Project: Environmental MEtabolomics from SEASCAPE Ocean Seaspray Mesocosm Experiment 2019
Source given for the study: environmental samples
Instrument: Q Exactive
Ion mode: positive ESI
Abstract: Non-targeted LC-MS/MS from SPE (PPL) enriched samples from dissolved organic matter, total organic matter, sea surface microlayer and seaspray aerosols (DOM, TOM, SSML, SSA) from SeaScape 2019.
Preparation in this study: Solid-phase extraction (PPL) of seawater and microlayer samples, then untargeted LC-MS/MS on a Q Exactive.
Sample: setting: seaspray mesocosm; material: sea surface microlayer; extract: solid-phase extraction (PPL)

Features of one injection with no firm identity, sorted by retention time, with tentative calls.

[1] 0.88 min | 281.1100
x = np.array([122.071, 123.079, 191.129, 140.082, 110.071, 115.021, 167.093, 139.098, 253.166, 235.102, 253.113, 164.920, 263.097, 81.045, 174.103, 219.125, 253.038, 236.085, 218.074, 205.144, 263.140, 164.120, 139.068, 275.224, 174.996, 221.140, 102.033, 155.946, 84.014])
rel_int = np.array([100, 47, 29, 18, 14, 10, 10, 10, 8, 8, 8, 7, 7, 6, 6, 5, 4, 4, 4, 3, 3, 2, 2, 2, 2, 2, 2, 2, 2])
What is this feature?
Tentative composition C11H18N2NaO5+. Another ion of the same compound would help confirm this.

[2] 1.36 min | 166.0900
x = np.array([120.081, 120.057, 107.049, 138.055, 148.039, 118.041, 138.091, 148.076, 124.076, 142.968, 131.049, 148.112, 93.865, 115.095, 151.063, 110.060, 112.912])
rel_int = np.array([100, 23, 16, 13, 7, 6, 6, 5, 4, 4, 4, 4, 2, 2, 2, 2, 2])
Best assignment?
No formula scored well. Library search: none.

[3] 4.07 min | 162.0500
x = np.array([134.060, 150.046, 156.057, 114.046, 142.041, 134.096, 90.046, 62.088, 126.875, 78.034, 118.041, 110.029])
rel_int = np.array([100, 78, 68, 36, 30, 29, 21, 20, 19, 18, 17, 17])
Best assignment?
Losses from the precursor: CH4S to 114.046. No formula scored well. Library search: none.

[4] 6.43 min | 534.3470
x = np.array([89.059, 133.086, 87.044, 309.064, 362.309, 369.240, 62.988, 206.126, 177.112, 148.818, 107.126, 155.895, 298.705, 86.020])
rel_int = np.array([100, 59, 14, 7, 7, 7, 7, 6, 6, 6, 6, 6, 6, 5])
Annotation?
Ion C23H52NO12+, likely [M+NH4]+ of C23H48O12; structure open. This scan alone may not settle the call.
Peak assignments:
  87.044: C4H7O2+
  89.059: C4H9O2+
  133.086: C6H13O3+
  177.112: C8H17O4+
Ranked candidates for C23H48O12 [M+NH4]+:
  COCCOCCOCCOCCOCCOCCOCCOCCOCCOCCOCCO, p=0.30
  CC(O)COCCOCCOCCOCCOCCOCCOCCOCCOCCOCCO, p=0.03
  something else, p=0.67

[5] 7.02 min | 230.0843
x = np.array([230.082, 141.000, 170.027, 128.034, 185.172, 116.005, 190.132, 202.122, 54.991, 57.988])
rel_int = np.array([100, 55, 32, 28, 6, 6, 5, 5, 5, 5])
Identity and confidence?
Formula candidates: C10H16NO3S+ 0.75. The first would be C10H15NO3S as [M+H]+. Assuming C10H16NO3S+: fragment formulas: 170.027 C7H8NO2S+, 141.000 C6H5O2S+, 128.034 C5H6NO3+. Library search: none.

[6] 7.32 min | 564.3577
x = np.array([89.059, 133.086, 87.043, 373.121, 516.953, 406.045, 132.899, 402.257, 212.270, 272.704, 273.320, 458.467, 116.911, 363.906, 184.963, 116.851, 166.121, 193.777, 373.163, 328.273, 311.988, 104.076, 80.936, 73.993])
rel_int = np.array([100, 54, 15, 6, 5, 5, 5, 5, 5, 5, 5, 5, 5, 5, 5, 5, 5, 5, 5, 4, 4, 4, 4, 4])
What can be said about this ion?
Tentative composition C24H54NO13+. Another ion of the same compound would help confirm this.
Peak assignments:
  87.043: C4H7O2+
  89.059: C4H9O2+
  133.086: C6H13O3+

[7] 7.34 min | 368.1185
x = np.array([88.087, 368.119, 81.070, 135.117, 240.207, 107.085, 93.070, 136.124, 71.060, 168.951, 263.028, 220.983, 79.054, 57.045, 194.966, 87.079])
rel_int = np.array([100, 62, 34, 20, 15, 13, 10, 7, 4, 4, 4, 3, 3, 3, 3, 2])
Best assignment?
Formula candidates: C17H23ClN3O2S+ 0.51. The first would be C17H22ClN3O2S as [M+H]+. Assuming C17H23ClN3O2S+: main product ions: 135.117 C10H15+, 107.085 C8H11+, 93.070 C7H9+, 88.087 C3H10N3+, 81.070 C6H9+, 71.060 C3H7N2+. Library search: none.

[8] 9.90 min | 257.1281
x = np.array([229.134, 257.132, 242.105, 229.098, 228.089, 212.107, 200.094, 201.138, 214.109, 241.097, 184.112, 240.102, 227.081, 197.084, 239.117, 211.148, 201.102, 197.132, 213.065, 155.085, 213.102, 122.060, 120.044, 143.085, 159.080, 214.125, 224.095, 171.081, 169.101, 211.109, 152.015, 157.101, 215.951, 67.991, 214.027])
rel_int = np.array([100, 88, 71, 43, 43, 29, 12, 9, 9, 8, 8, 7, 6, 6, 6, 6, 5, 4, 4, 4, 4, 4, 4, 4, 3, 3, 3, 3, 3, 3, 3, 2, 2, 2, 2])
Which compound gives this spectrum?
Losses from the precursor: CO to 229.134, CH3NO to 212.107. No formula scored well. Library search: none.

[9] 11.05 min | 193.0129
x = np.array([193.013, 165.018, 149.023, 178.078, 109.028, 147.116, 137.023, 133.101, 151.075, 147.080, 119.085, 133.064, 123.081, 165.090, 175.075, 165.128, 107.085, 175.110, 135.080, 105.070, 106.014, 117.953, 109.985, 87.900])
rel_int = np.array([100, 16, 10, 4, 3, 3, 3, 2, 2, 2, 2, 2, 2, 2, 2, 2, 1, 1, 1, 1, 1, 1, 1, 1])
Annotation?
Ion C9H5O5+, likely [M+H]+ of C9H4O5; structure open.
Peak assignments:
  109.028: C6H5O2+ loss of C3O3
  137.023: C7H5O3+ loss of C2O2
  149.023: C8H5O3+ loss of CO2
  165.018: C8H5O4+ loss of CO
  193.013: C9H5O5+ (precursor)
Ranked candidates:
  Trimellitic anhydride, O=C(O)c1ccc2c(c1)C(=O)OC2=O as [M+H]+, p=0.07
  1,2,4-Benzenetricarboxylic acid, O=C(O)c1ccc(C(=O)O)c(C(=O)O)c1 as [M+H-H2O]+, p=0.07
  3H-furo[3,4-f][1,2]benzodioxole-5,7-dione, O=C1OC(=O)c2cc3c(cc21)COO3 as [M+H]+, p=0.07
  2-hydroxy-5,6-dioxo-1-benzofuran-3-carbaldehyde, O=Cc1c(O)oc2c1=CC(=O)C(=O)C=2 as [M+H]+, p=0.06
  4-hydroxycyclohepta[c]furan-1,3,5-trione, O=C1OC(=O)c2c1cccc(=O)c2O as [M+H]+, p=0.05
  something else, p=0.68

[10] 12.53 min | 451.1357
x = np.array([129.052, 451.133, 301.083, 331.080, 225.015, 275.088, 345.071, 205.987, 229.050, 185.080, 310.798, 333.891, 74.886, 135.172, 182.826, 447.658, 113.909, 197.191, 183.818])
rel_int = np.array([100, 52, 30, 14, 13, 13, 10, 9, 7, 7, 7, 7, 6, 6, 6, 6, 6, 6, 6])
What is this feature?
No formula scored well. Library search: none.

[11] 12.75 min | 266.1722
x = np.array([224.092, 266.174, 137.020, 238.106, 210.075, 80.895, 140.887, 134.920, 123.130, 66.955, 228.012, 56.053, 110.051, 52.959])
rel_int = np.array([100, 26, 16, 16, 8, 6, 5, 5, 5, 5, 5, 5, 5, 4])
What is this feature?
Composition C13H25NNaO3+; not identified further. Another ion of the same compound would help confirm this.

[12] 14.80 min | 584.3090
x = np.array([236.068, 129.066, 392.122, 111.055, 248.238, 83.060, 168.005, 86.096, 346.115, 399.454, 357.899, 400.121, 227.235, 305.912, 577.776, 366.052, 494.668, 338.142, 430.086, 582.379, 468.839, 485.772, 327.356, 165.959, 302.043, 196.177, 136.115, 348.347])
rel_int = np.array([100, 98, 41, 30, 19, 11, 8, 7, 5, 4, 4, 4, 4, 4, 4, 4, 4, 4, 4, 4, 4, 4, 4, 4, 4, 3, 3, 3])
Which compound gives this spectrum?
Small ions: 129.066 C5H9N2O2+, 111.055 C5H7N2O+, 86.096 C5H12N+, 83.060 C4H7N2+. No formula scored well. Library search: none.

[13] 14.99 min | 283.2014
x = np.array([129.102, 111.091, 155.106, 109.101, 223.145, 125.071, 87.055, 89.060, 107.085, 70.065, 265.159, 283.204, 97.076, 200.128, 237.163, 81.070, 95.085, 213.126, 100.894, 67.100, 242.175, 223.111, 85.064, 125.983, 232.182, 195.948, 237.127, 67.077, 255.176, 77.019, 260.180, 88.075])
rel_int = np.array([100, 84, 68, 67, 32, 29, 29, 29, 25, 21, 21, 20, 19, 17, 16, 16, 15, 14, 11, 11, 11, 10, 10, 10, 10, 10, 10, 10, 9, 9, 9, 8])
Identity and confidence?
Ion C15H27N2O3+, likely [M+H]+ of C15H26N2O3; structure open.
Peak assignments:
  70.065: C4H8N+
  81.070: C6H9+
  85.064: C5H9O+ loss of C10H18N2O2
  87.055: C3H7N2O+ loss of C12H20O2
  88.075: C4H10NO+ loss of C11H17NO2
  95.085: C7H11+ loss of C8H16N2O3
  97.076: C5H9N2+ loss of C10H18O3
  107.085: C8H11+ loss of C7H16N2O3
  109.101: C8H13+ loss of C7H14N2O3
  111.091: C6H11N2+ loss of C9H16O3
  125.071: C6H9N2O+ loss of C9H18O2
  129.102: C6H13N2O+ loss of C9H14O2
  155.106: C9H15O2+ loss of C6H12N2O
  200.128: C10H18NO3+ loss of C5H9N
  223.145: C12H19N2O2+ loss of C3H8O
  242.175: C13H24NO3+ loss of C2H3N
  283.204: C15H27N2O3+ (precursor)

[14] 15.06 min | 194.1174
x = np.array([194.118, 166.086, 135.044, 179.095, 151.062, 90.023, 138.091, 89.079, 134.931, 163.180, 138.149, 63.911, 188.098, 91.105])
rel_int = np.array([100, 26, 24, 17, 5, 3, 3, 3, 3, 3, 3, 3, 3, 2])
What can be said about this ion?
Tentative composition C11H16NO2+. The call may need more than this one scan.
Peak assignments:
  135.044: C8H7O2+ loss of C3H9N
  138.091: C8H12NO+ loss of C3H4O
  151.062: C8H9NO2+•
  166.086: C9H12NO2+ loss of C2H4
  194.118: C11H16NO2+ (precursor)
Ranked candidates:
  Ethyl 4-(dimethylamino)benzoate, CCOC(=O)c1ccc(N(C)C)cc1 as [M+H]+, p=0.17
  2-ethoxy-4-[1-hydroxy-2-(methylamino)ethyl]phenol, CCOc1cc(C(O)CNC)ccc1O as [M+H-H2O]+, p=0.05
  something else, p=0.78

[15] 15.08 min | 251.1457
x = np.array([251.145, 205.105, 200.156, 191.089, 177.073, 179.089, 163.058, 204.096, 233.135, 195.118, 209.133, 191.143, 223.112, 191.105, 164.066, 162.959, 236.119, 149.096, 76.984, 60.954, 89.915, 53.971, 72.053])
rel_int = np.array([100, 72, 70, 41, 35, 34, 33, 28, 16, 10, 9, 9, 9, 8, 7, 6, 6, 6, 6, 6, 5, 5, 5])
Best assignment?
Tentative composition C15H23OS+.
Peak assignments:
  149.096: C10H13O+ loss of C5H10S
  163.058: C10H11S+ loss of C5H12O
  164.066: C10H12S+•
  177.073: C11H13S+ loss of C4H10O
  179.089: C11H15S+ loss of C4H8O
  191.089: C12H15S+ loss of C3H8O
  191.143: C13H19O+ loss of C2H4S
  200.156: C15H20+•
  204.096: C13H16S+•
  205.105: C13H17S+ loss of C2H6O
  233.135: C15H21S+ loss of H2O
  251.145: C15H23OS+ (precursor)
